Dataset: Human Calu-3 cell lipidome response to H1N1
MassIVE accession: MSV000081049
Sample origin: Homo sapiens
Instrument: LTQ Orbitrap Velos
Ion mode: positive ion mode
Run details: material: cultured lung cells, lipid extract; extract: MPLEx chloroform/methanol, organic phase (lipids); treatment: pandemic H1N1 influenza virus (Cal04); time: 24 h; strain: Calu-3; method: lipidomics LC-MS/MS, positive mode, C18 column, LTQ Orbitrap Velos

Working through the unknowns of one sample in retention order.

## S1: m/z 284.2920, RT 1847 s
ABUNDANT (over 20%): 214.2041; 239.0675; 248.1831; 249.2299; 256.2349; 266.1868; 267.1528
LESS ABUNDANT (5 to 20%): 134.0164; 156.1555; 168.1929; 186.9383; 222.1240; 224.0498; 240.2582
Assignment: Ion formula probably C18H38NO+. Much of the strong signal is not assigned to this ion.

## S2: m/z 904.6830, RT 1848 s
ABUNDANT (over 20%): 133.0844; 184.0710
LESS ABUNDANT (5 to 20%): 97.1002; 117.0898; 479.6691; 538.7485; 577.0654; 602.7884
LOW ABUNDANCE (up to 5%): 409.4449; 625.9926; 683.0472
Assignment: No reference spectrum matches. No formula scored well. Small ions: 133.0844 C6H13O3+, 117.0898 C6H13O2+, 97.1002 C7H13+.

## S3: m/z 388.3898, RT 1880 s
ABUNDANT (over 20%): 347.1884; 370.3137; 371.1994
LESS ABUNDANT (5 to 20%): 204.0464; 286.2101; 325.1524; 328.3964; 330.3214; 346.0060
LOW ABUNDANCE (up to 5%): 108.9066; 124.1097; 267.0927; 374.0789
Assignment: Ion formula probably C27H50N+. This scan alone may not settle the call.

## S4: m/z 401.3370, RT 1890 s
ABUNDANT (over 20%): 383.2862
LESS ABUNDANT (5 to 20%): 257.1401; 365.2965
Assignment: Ion formula C27H45O2+; adduct and structure open. This scan alone may not settle the call. Much of the strong signal is not assigned to this ion.

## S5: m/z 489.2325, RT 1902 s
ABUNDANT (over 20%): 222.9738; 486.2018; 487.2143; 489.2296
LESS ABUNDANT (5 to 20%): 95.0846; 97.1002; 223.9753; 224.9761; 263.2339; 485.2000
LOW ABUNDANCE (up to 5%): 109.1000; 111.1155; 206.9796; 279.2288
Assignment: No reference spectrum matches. No formula scored well. Small ions: 109.1000 C8H13+, 97.1002 C7H13+, 95.0846 C7H11+.

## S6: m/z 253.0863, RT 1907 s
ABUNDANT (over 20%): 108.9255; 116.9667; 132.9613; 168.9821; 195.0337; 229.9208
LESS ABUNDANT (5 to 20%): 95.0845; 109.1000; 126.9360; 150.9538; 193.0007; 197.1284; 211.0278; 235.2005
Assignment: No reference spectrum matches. No formula scored well. Small ions: 109.1000 C8H13+, 95.0845 C7H11+.

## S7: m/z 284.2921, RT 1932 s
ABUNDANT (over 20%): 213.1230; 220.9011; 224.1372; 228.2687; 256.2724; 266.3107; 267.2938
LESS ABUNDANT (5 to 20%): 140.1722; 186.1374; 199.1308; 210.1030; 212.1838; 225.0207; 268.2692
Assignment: Ion formula probably C18H38NO+. Much of the strong signal is not assigned to this ion.

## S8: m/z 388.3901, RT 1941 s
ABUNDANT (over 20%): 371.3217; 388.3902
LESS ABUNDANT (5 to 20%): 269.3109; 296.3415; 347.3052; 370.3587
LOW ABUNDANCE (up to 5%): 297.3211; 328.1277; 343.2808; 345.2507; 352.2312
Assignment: Ion formula probably C27H50N+.

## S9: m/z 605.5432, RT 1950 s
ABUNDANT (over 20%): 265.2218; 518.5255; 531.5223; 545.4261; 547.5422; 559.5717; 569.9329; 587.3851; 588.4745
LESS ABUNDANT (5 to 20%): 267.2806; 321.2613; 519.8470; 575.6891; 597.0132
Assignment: Ion formula C39H73O4+; adduct and structure open. This scan alone may not settle the call. Much of the strong signal is not assigned to this ion.

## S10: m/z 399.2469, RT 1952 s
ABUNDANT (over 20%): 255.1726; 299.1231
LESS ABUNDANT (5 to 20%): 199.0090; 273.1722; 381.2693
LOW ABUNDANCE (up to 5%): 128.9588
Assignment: [M+H]+ of C18H39O7P, probably Tri(butoxyethyl)phosphate, CCCCOCCOP(=O)(OCCOCCCC)OCCOCCCC. This scan alone may not settle the call. Estimated probability 0.85.
Ranked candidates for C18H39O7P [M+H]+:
Tri(butoxyethyl)phosphate, CCCCOCCOP(=O)(OCCOCCCC)OCCOCCCC: 0.85
something else: 0.15
Peaks:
m/z 299.1231 C11H24O7P+

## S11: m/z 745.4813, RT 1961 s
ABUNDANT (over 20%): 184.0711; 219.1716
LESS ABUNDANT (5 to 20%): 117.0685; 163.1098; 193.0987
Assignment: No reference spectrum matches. Candidate ion formulas, none certain: C43H69O10+ (94% of fragment height). If right, neutral C43H68O10, [M+H]+. If C43H69O10+: peaks explained: 219.1716 C15H23O+, 193.0987 C15H13+, 163.1098 C11H15O+, 117.0685 C9H9+.

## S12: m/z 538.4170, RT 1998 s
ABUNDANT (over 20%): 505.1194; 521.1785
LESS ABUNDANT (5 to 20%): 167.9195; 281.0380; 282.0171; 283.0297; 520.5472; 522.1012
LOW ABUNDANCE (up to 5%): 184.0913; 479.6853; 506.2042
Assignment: Ion formula C28H61NO6P+; adduct and structure open. This scan alone may not settle the call. Much of the strong signal is not assigned to this ion.

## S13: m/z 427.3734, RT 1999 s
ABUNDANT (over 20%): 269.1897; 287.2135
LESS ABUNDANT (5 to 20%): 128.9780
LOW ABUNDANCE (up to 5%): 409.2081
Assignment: Ion formula C26H51O4+; adduct and structure open. This scan alone may not settle the call. Much of the strong signal is not assigned to this ion.

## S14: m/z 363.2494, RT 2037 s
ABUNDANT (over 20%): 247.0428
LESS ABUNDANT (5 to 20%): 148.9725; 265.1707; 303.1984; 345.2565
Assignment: Ion formula probably C22H35O4+. Much of the strong signal is not assigned to this ion.

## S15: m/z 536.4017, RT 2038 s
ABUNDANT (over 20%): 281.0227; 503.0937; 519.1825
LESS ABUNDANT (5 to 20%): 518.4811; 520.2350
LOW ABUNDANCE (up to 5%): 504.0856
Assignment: Ion formula C28H59NO6P+; adduct and structure open. This scan alone may not settle the call. Much of the strong signal is not assigned to this ion.

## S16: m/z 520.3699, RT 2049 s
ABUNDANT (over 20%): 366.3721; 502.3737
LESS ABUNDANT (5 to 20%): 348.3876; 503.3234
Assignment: Ion formula C27H55NO6P+; adduct and structure open. This scan alone may not settle the call. Much of the strong signal is not assigned to this ion.

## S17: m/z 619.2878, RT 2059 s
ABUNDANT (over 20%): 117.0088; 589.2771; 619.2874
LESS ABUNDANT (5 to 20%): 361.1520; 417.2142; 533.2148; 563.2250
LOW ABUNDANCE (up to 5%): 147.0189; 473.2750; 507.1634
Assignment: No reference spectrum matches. No formula scored well. Mass differences fit CH2O to 589.2771, C4H8 to 563.2250.

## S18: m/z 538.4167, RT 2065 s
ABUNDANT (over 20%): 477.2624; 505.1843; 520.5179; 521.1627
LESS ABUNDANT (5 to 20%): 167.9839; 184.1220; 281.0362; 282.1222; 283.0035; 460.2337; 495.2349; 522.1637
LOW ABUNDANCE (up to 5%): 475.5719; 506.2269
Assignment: Ion formula C28H61NO6P+; adduct and structure open. This scan alone may not settle the call. Much of the strong signal is not assigned to this ion.

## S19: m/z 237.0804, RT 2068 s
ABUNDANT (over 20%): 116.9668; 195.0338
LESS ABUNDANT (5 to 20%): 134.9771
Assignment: Likely calcium adduct ion: CaC8H21O3S+. Estimated probability 0.93.

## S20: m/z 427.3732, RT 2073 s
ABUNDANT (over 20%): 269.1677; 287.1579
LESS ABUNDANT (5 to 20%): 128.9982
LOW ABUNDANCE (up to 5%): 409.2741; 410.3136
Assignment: Ion formula C26H51O4+; adduct and structure open. This scan alone may not settle the call. Much of the strong signal is not assigned to this ion.

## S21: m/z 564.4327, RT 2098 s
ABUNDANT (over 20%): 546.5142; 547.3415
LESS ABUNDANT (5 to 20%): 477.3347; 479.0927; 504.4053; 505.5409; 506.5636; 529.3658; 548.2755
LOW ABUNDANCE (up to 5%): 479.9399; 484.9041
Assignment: Ion formula C30H63NO6P+; adduct and structure open. This scan alone may not settle the call. Much of the strong signal is not assigned to this ion.

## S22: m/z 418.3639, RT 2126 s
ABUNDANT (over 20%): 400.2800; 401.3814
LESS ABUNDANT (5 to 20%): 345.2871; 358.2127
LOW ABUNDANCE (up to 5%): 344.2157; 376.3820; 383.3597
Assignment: Ion formula probably C27H48NO2+. Another ion of the same compound would help confirm this. Much of the strong signal is not assigned to this ion.

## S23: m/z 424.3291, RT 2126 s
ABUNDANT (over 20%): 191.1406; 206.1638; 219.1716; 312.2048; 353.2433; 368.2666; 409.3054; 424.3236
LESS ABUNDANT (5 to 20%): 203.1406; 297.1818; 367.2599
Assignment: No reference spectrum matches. Candidate ion formulas, none certain: C27H42N3O+ (75% of fragment height). Mass differences fit C4H8 to 368.2666.

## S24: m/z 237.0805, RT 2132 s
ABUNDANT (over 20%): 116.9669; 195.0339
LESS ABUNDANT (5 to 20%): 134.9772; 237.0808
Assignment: Likely calcium adduct ion: CaC8H21O3S+. Estimated probability 0.93.

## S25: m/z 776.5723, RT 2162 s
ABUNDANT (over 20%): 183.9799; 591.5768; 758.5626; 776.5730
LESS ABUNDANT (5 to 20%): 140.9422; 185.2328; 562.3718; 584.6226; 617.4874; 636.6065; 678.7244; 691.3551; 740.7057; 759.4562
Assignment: Ion formula probably C42H83NO9P+. Another ion of the same compound would help confirm this.

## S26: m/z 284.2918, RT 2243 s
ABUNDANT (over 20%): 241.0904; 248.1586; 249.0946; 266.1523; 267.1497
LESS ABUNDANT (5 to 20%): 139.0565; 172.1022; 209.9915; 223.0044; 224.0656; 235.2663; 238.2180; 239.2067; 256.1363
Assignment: Ion formula probably C18H38NO+. This scan alone may not settle the call. Much of the strong signal is not assigned to this ion.

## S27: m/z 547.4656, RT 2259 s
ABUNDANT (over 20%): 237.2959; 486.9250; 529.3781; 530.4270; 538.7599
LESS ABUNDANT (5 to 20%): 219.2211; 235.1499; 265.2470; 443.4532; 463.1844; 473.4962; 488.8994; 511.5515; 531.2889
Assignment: Ion formula C35H63O4+; adduct and structure open. This scan alone may not settle the call. Much of the strong signal is not assigned to this ion.

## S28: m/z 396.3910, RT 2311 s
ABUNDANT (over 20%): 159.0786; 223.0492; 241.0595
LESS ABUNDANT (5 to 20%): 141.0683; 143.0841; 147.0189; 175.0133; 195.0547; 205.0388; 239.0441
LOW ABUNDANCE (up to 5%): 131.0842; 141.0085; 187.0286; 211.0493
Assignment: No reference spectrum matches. No formula scored well. Small ions: 143.0841 C11H11+, 141.0683 C11H9+.

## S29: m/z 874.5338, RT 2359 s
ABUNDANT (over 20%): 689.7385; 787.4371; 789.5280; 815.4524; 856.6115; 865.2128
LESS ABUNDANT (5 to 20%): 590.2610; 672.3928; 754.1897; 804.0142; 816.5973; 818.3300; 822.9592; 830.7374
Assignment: Ion formula probably C43H82NNaO13P+. Another ion of the same compound would help confirm this. Much of the strong signal is not assigned to this ion.
